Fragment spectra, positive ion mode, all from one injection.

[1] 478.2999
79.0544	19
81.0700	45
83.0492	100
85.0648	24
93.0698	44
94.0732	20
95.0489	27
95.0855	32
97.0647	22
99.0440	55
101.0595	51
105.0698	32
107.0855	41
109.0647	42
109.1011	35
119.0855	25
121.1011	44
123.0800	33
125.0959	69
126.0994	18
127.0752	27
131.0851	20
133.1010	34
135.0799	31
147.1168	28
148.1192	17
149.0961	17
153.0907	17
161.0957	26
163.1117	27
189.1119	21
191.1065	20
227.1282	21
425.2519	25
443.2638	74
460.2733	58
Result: Ion formula probably C23H44NO9+. RT 4.4 min.
Fragment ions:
443.2638: C23H39O8+ (H2O + NH3 lost)
425.2519: C23H37O7+ (2 H2O + NH3 lost)
227.1282: C12H19O4+
191.1065: C12H15O2+
189.1119: C9H17O4+
163.1117: C11H15O+
161.0957: C11H13O+
153.0907: C9H13O2+
149.0961: C10H13O+
147.1168: C11H15+
135.0799: C9H11O+
133.1010: C10H13+
131.0851: C10H11+
127.0752: C7H11O2+
125.0959: C8H13O+
123.0800: C8H11O+
121.1011: C9H13+
119.0855: C9H11+
109.1011: C8H13+
109.0647: C7H9O+
107.0855: C8H11+
105.0698: C8H9+
101.0595: C5H9O2+
99.0440: C5H7O2+
97.0647: C6H9O+
95.0855: C7H11+
95.0489: C6H7O+
93.0698: C7H9+
85.0648: C5H9O+
83.0492: C5H7O+
81.0700: C6H9+
79.0544: C6H7+

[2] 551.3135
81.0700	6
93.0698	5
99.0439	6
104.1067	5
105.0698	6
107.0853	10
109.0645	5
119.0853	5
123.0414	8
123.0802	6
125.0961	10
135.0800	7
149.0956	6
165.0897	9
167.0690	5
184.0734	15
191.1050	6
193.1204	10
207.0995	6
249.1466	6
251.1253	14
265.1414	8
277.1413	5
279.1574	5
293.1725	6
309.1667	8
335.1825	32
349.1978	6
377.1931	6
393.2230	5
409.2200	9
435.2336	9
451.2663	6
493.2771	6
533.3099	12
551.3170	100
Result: Fragments with one fitting formula: 125.0961 C8H13O+, 123.0802 C8H11O+, 119.0853 C9H11+, 109.0645 C7H9O+, 107.0853 C8H11+, 105.0698 C8H9+, 104.1067 C5H14NO+, 99.0439 C5H7O2+, 93.0698 C7H9+, 81.0700 C6H9+. Commonly read as 104.1067 (choline), though other structures fit. RT 4.5 min.

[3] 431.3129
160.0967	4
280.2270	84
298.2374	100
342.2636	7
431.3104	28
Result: Ion formula probably C22H43N2O6+. Class: Fatty Acyls. RT 4.5 min.
Fragment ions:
431.3104: C22H43N2O6+ precursor
342.2636: C19H36NO4+ (C3H7NO2 lost)
298.2374: C17H32NO3+
280.2270: C17H30NO2+
160.0967: C7H14NO3+

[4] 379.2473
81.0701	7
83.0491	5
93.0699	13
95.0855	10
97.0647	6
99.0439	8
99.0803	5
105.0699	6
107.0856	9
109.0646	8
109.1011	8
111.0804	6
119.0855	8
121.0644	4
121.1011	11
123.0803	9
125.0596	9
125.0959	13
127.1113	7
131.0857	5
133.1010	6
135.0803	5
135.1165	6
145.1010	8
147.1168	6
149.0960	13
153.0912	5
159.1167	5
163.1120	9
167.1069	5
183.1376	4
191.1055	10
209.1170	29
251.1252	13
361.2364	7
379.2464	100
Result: Ion C22H35O5+, likely [M+H]+ of C22H34O5; structure open. RT 4.5 min.
Fragment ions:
379.2464: C22H35O5+ precursor
361.2364: C22H33O4+ (H2O lost)
209.1170: C12H17O3+
183.1376: C11H19O2+
167.1069: C10H15O2+
163.1120: C11H15O+
159.1167: C12H15+
153.0912: C9H13O2+
149.0960: C10H13O+
147.1168: C11H15+
145.1010: C11H13+
135.1165: C10H15+
135.0803: C9H11O+
133.1010: C10H13+
131.0857: C10H11+
127.1113: C8H15O+
125.0959: C8H13O+
125.0596: C7H9O2+
123.0803: C8H11O+
121.1011: C9H13+
121.0644: C8H9O+
119.0855: C9H11+
111.0804: C7H11O+
109.1011: C8H13+
109.0646: C7H9O+
107.0856: C8H11+
105.0699: C8H9+
99.0803: C6H11O+
99.0439: C5H7O2+
97.0647: C6H9O+
95.0855: C7H11+
93.0699: C7H9+
83.0491: C5H7O+
81.0701: C6H9+

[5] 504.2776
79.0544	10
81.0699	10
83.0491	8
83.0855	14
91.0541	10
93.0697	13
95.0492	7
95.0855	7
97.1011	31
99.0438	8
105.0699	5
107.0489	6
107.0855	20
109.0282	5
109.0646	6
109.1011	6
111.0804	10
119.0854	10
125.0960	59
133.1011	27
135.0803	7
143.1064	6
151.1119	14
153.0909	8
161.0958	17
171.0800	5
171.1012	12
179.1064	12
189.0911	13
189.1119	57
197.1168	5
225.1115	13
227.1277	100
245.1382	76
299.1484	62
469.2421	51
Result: Fragments with one fitting formula: 171.1012 C9H15O3+, 151.1119 C10H15O+, 143.1064 C8H15O2+, 135.0803 C9H11O+, 133.1011 C10H13+, 125.0960 C8H13O+, 119.0854 C9H11+, 111.0804 C7H11O+, 109.1011 C8H13+, 109.0646 C7H9O+, 109.0282 C6H5O2+, 107.0855 C8H11+, 107.0489 C7H7O+, 105.0699 C8H9+, 99.0438 C5H7O2+, 97.1011 C7H13+, 95.0855 C7H11+, 95.0492 C6H7O+, 93.0697 C7H9+, 91.0541 C7H7+, 83.0855 C6H11+, 83.0491 C5H7O+, 81.0699 C6H9+, 79.0544 C6H7+. RT 4.5 min.

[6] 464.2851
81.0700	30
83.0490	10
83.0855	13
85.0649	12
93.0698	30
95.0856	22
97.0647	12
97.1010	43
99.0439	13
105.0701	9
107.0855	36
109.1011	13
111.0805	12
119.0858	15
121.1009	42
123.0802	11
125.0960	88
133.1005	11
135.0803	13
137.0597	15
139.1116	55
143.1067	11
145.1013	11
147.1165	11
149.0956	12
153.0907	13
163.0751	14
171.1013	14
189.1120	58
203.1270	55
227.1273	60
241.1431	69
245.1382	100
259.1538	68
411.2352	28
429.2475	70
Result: Ion formula probably C22H42NO9+. RT 4.5 min.
Fragment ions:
429.2475: C22H37O8+ (H2O + NH3 lost)
259.1538: C13H23O5+
245.1382: C12H21O5+
241.1431: C13H21O4+
227.1273: C12H19O4+
203.1270: C10H19O4+
189.1120: C9H17O4+
171.1013: C9H15O3+
163.0751: C10H11O2+
153.0907: C9H13O2+
149.0956: C10H13O+
147.1165: C11H15+
145.1013: C11H13+
143.1067: C8H15O2+
139.1116: C9H15O+
137.0597: C8H9O2+
135.0803: C9H11O+
133.1005: C10H13+
125.0960: C8H13O+
123.0802: C8H11O+
121.1009: C9H13+
119.0858: C9H11+
111.0805: C7H11O+
109.1011: C8H13+
107.0855: C8H11+
105.0701: C8H9+
99.0439: C5H7O2+
97.1010: C7H13+
97.0647: C6H9O+
95.0856: C7H11+
93.0698: C7H9+
85.0649: C5H9O+
83.0855: C6H11+
83.0490: C5H7O+
81.0700: C6H9+

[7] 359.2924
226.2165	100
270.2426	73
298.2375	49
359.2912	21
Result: Ion formula probably C19H39N2O4+. RT 4.6 min.
Fragment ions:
359.2912: C19H39N2O4+ precursor
298.2375: C17H32NO3+ (C2H7NO lost)
270.2426: C16H32NO2+ (C3H7NO2 lost)
226.2165: C14H28NO+
Ranked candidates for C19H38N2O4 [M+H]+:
CCCCCCCCCCCC(=O)NCCN(CCO)CCC(=O)O: 20%
CCCCCCCCCCCC(=O)NCCN(CCO)C(C)C(=O)O: 6%
not listed: 74%

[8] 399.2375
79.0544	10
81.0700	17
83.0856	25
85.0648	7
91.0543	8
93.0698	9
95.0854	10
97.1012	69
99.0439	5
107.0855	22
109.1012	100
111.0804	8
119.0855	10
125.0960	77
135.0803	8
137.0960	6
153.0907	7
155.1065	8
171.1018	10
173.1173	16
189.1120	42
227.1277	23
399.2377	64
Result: Ion C21H35O7+, likely [M+H]+ of C21H34O7; structure open. RT 4.6 min.
Fragment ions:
399.2377: C21H35O7+ precursor
227.1277: C12H19O4+
189.1120: C9H17O4+
173.1173: C9H17O3+
171.1018: C9H15O3+
155.1065: C9H15O2+
153.0907: C9H13O2+
137.0960: C9H13O+
135.0803: C9H11O+
125.0960: C8H13O+
119.0855: C9H11+
111.0804: C7H11O+
109.1012: C8H13+
107.0855: C8H11+
99.0439: C5H7O2+
97.1012: C7H13+
95.0854: C7H11+
93.0698: C7H9+
91.0543: C7H7+
85.0648: C5H9O+
83.0856: C6H11+
81.0700: C6H9+
79.0544: C6H7+

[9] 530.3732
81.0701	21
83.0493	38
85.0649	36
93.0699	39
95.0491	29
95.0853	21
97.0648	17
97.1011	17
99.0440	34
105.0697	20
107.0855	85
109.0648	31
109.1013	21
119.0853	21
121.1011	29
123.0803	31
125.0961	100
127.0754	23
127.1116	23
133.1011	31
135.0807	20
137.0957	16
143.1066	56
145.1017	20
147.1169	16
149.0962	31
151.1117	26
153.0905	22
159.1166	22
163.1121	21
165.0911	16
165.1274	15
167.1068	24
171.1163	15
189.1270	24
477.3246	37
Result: Fragments with one fitting formula: 171.1163 C13H15+, 165.1274 C11H17O+, 163.1121 C11H15O+, 159.1166 C12H15+, 151.1117 C10H15O+, 149.0962 C10H13O+, 147.1169 C11H15+, 145.1017 C11H13+, 143.1066 C8H15O2+, 135.0807 C9H11O+, 133.1011 C10H13+, 127.1116 C8H15O+, 127.0754 C7H11O2+, 125.0961 C8H13O+, 123.0803 C8H11O+, 121.1011 C9H13+, 119.0853 C9H11+, 109.1013 C8H13+, 109.0648 C7H9O+, 107.0855 C8H11+, 105.0697 C8H9+, 99.0440 C5H7O2+, 97.1011 C7H13+, 97.0648 C6H9O+, 95.0853 C7H11+, 95.0491 C6H7O+, 93.0699 C7H9+, 85.0649 C5H9O+, 83.0493 C5H7O+, 81.0701 C6H9+. RT 4.6 min.

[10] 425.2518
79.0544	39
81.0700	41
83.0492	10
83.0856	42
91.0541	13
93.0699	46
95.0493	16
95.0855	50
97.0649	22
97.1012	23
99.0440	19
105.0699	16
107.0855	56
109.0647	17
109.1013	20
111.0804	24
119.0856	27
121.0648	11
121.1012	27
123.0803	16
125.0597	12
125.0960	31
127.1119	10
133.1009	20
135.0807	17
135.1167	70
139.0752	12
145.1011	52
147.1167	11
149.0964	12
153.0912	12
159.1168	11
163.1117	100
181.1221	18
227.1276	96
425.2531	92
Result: Ion C23H37O7+, likely [M+H]+ of C23H36O7; structure open. RT 4.6 min.
Fragment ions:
425.2531: C23H37O7+ precursor
227.1276: C12H19O4+
181.1221: C11H17O2+
163.1117: C11H15O+
159.1168: C12H15+
153.0912: C9H13O2+
149.0964: C10H13O+
147.1167: C11H15+
145.1011: C11H13+
139.0752: C8H11O2+
135.1167: C10H15+
135.0807: C9H11O+
133.1009: C10H13+
127.1119: C8H15O+
125.0960: C8H13O+
125.0597: C7H9O2+
123.0803: C8H11O+
121.1012: C9H13+
121.0648: C8H9O+
119.0856: C9H11+
111.0804: C7H11O+
109.1013: C8H13+
109.0647: C7H9O+
107.0855: C8H11+
105.0699: C8H9+
99.0440: C5H7O2+
97.1012: C7H13+
97.0649: C6H9O+
95.0855: C7H11+
95.0493: C6H7O+
93.0699: C7H9+
91.0541: C7H7+
83.0856: C6H11+
83.0492: C5H7O+
81.0700: C6H9+
79.0544: C6H7+

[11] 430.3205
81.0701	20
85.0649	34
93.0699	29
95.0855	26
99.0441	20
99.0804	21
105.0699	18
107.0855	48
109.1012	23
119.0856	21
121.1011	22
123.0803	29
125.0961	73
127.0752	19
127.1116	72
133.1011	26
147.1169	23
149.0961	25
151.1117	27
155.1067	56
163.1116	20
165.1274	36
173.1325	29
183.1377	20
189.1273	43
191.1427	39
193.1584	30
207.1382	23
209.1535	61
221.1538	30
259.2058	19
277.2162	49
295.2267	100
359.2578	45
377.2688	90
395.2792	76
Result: Fragments with one fitting formula: 173.1325 C13H17+, 165.1274 C11H17O+, 163.1116 C11H15O+, 155.1067 C9H15O2+, 151.1117 C10H15O+, 149.0961 C10H13O+, 147.1169 C11H15+, 133.1011 C10H13+, 127.1116 C8H15O+, 127.0752 C7H11O2+, 125.0961 C8H13O+, 123.0803 C8H11O+, 121.1011 C9H13+, 119.0856 C9H11+, 109.1012 C8H13+, 107.0855 C8H11+, 105.0699 C8H9+, 99.0804 C6H11O+, 99.0441 C5H7O2+, 95.0855 C7H11+, 93.0699 C7H9+, 85.0649 C5H9O+, 81.0701 C6H9+. RT 4.6 min.

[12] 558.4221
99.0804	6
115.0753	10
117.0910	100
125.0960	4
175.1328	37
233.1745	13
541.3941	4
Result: Tentatively PPG (9), CC(O)COC(C)COC(C)COC(C)COC(C)COC(C)COC(C)COC(C)COC(C)CO (C27H56O10, [M+NH4]+). Class: Organooxygen compounds. RT 4.6 min.
Fragment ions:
541.3941: C27H57O10+ (NH3 lost)
233.1745: C12H25O4+
175.1328: C9H19O3+
125.0960: C8H13O+
117.0910: C6H13O2+
115.0753: C6H11O2+
99.0804: C6H11O+
Ranked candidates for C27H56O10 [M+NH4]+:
PPG (9), CC(O)COC(C)COC(C)COC(C)COC(C)COC(C)COC(C)COC(C)COC(C)CO: 65%
not listed: 35%

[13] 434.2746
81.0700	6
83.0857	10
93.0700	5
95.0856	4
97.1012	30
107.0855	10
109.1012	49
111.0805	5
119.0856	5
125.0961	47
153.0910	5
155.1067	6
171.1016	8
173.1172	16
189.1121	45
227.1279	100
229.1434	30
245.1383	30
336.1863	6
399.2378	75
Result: Ion C21H40NO8+, likely [M+NH4]+ of C21H36O8; structure open. RT 4.7 min.
Fragment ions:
399.2378: C21H35O7+ (H2O + NH3 lost)
245.1383: C12H21O5+
229.1434: C12H21O4+
227.1279: C12H19O4+
189.1121: C9H17O4+
173.1172: C9H17O3+
171.1016: C9H15O3+
155.1067: C9H15O2+
153.0910: C9H13O2+
125.0961: C8H13O+
119.0856: C9H11+
111.0805: C7H11O+
109.1012: C8H13+
107.0855: C8H11+
97.1012: C7H13+
95.0856: C7H11+
93.0700: C7H9+
83.0857: C6H11+
81.0700: C6H9+

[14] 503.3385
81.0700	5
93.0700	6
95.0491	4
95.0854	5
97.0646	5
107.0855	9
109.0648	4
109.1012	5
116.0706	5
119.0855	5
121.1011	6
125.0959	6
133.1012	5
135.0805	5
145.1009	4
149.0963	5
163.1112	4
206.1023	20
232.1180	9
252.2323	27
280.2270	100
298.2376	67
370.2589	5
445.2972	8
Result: Fragments with one fitting formula: 135.0805 C9H11O+, 125.0959 C8H13O+, 121.1011 C9H13+, 119.0855 C9H11+, 116.0706 C5H10NO2+, 109.1012 C8H13+, 107.0855 C8H11+, 95.0854 C7H11+, 93.0700 C7H9+. RT 4.7 min.

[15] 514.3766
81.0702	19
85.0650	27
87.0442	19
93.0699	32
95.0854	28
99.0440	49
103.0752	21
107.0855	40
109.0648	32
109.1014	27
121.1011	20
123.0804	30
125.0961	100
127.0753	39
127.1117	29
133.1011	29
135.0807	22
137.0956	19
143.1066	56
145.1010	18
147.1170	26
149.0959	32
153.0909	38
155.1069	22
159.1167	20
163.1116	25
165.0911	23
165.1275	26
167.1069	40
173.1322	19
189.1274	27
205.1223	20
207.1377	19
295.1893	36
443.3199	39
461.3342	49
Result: Fragments with one fitting formula: 173.1322 C13H17+, 167.1069 C10H15O2+, 165.1275 C11H17O+, 163.1116 C11H15O+, 159.1167 C12H15+, 155.1069 C9H15O2+, 149.0959 C10H13O+, 147.1170 C11H15+, 145.1010 C11H13+, 143.1066 C8H15O2+, 135.0807 C9H11O+, 133.1011 C10H13+, 127.1117 C8H15O+, 127.0753 C7H11O2+, 125.0961 C8H13O+, 123.0804 C8H11O+, 121.1011 C9H13+, 109.1014 C8H13+, 109.0648 C7H9O+, 107.0855 C8H11+, 103.0752 C5H11O2+, 99.0440 C5H7O2+, 95.0854 C7H11+, 93.0699 C7H9+, 87.0442 C4H7O2+, 85.0650 C5H9O+, 81.0702 C6H9+. RT 4.7 min.

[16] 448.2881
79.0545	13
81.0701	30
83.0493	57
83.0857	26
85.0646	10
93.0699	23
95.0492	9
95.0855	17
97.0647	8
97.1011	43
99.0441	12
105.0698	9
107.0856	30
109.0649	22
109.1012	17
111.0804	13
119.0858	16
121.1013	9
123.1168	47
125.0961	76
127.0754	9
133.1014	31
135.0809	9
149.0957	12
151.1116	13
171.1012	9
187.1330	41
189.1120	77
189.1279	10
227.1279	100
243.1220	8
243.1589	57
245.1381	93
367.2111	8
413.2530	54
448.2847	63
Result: Fragments with one fitting formula: 151.1116 C10H15O+, 149.0957 C10H13O+, 135.0809 C9H11O+, 133.1014 C10H13+, 127.0754 C7H11O2+, 125.0961 C8H13O+, 123.1168 C9H15+, 121.1013 C9H13+, 119.0858 C9H11+, 111.0804 C7H11O+, 109.1012 C8H13+, 109.0649 C7H9O+, 107.0856 C8H11+, 105.0698 C8H9+, 99.0441 C5H7O2+, 97.1011 C7H13+, 97.0647 C6H9O+, 95.0855 C7H11+, 95.0492 C6H7O+, 93.0699 C7H9+, 85.0646 C5H9O+, 83.0857 C6H11+, 83.0493 C5H7O+, 81.0701 C6H9+, 79.0545 C6H7+. Candidate ion formulas, none certain: C20H43NNaO8+, score 0.11. RT 4.7 min.

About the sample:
Study organism: Homo sapiens
Mass spectrometer: Q Exactive
Material: surface swab
Setting: house
Extract: ethanol
Title: Homechem LCMS data
Repository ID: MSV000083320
